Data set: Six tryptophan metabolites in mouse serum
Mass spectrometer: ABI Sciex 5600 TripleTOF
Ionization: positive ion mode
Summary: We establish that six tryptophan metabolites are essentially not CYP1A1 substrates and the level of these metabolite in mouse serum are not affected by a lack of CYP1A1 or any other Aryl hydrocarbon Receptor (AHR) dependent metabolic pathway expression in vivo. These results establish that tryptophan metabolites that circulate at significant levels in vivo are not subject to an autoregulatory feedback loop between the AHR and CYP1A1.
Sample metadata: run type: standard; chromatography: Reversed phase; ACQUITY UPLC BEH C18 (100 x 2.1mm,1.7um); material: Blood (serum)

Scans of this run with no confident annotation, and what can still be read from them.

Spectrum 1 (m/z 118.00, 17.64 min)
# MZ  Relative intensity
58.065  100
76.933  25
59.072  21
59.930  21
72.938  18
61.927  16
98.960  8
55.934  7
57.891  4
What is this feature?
Reads as inorganic or metal-containing ion. This scan alone may not settle the call. (p = 0.78)

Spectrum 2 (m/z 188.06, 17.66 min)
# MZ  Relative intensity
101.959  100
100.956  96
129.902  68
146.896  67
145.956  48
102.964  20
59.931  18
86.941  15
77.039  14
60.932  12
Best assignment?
Reads as inorganic or metal-containing ion. (p = 0.80)

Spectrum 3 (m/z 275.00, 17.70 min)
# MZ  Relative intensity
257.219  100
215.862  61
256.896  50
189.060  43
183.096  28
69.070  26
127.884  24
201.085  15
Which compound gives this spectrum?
Reads as inorganic or metal-containing ion. This scan alone may not settle the call. (p = 0.78)

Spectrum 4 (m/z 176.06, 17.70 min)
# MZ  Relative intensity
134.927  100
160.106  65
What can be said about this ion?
Reads as inorganic or metal-containing ion. This scan alone may not settle the call. (p = 0.78)

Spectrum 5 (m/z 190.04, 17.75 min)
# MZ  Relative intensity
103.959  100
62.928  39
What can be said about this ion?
Reads as inorganic or metal-containing ion. This scan alone may not settle the call. (p = 0.78)

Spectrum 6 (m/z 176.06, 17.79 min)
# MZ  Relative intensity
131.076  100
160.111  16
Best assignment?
Reads as inorganic or metal-containing ion. This scan alone may not settle the call. (p = 0.78)

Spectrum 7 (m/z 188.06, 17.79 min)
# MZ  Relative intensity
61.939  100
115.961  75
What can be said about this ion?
Reads as inorganic or metal-containing ion. This scan alone may not settle the call. (p = 0.78)

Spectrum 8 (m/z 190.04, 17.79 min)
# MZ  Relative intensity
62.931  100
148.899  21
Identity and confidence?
Reads as inorganic or metal-containing ion. This scan alone may not settle the call. (p = 0.78)

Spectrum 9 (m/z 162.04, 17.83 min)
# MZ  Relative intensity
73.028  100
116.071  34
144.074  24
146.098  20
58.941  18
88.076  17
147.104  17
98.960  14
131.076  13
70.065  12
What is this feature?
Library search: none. No confident formula.

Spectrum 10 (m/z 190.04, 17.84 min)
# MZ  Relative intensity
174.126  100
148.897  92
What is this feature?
Reads as inorganic or metal-containing ion. This scan alone may not settle the call. (p = 0.78)

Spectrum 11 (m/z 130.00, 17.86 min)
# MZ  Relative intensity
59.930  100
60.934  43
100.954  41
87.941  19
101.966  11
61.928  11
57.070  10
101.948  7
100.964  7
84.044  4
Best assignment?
Reads as inorganic or metal-containing ion. (p = 0.80)

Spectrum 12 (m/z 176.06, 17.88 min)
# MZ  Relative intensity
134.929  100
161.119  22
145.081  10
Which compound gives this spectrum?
Reads as inorganic or metal-containing ion. This scan alone may not settle the call. (p = 0.78)

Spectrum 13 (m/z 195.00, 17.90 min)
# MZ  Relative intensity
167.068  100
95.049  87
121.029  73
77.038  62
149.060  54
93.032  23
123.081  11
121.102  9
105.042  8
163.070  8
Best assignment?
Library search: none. No confident formula.

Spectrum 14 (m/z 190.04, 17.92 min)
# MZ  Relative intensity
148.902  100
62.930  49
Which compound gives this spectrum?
Reads as inorganic or metal-containing ion. This scan alone may not settle the call. (p = 0.78)

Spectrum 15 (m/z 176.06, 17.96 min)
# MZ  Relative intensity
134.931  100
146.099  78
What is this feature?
Reads as inorganic or metal-containing ion. This scan alone may not settle the call. (p = 0.78)

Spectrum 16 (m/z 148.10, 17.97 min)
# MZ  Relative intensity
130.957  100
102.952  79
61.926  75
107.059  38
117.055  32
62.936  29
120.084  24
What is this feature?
Reads as inorganic or metal-containing ion. (p = 0.80)

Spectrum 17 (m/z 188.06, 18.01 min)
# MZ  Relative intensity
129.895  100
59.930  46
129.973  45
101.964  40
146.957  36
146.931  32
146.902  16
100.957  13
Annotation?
Reads as inorganic or metal-containing ion. (p = 0.80)

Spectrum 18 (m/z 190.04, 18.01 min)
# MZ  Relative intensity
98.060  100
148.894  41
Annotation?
Reads as inorganic or metal-containing ion. This scan alone may not settle the call. (p = 0.78)

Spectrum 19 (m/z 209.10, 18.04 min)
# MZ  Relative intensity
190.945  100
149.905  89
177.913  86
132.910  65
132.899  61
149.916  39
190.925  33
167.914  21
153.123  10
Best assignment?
Reads as inorganic or metal-containing ion. (p = 0.80)

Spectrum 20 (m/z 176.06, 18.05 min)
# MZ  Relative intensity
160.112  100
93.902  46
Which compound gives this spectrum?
Reads as inorganic or metal-containing ion. This scan alone may not settle the call. (p = 0.78)

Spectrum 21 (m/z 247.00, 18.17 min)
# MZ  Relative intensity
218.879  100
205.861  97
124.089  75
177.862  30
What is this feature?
Reads as inorganic or metal-containing ion. (p = 0.80)

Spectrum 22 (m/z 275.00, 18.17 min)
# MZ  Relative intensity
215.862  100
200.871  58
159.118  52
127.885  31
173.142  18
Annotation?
Reads as inorganic or metal-containing ion. This scan alone may not settle the call. (p = 0.78)

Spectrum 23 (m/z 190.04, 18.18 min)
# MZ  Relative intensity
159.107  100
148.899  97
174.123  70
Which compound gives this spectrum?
Reads as inorganic or metal-containing ion. This scan alone may not settle the call. (p = 0.78)

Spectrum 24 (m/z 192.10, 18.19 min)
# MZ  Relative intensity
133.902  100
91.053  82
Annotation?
Reads as inorganic or metal-containing ion. This scan alone may not settle the call. (p = 0.78)

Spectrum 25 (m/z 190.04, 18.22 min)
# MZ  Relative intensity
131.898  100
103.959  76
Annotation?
Reads as inorganic or metal-containing ion. This scan alone may not settle the call. (p = 0.78)

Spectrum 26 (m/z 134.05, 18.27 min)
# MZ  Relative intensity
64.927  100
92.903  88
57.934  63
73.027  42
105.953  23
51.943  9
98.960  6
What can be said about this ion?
Reads as inorganic or metal-containing ion. (p = 0.80)

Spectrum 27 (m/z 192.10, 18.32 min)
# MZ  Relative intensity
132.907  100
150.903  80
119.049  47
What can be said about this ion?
Reads as inorganic or metal-containing ion. This scan alone may not settle the call. (p = 0.78)

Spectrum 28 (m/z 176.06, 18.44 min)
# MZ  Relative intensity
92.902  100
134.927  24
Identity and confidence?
Reads as inorganic or metal-containing ion. This scan alone may not settle the call. (p = 0.78)

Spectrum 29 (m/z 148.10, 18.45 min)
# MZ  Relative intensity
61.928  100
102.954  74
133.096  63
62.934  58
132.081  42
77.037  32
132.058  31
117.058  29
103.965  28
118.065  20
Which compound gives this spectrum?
Reads as inorganic or metal-containing ion. This scan alone may not settle the call. (p = 0.78)

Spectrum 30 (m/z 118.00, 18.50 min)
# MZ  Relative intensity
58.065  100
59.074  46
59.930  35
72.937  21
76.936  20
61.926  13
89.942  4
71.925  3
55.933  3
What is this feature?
Reads as inorganic or metal-containing ion. This scan alone may not settle the call. (p = 0.78)

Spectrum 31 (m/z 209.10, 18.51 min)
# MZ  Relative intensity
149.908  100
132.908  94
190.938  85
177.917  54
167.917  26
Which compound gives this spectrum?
Reads as inorganic or metal-containing ion. (p = 0.80)

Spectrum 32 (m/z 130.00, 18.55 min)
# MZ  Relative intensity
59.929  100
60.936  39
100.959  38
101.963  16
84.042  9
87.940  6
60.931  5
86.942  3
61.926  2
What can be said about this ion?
Reads as inorganic or metal-containing ion. (p = 0.80)

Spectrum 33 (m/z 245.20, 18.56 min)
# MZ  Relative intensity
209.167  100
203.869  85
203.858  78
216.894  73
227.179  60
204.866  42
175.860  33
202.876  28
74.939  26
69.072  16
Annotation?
Reads as inorganic or metal-containing ion. (p = 0.80)

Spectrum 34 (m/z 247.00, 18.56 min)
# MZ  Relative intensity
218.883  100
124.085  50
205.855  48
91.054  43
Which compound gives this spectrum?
Reads as inorganic or metal-containing ion. This scan alone may not settle the call. (p = 0.78)
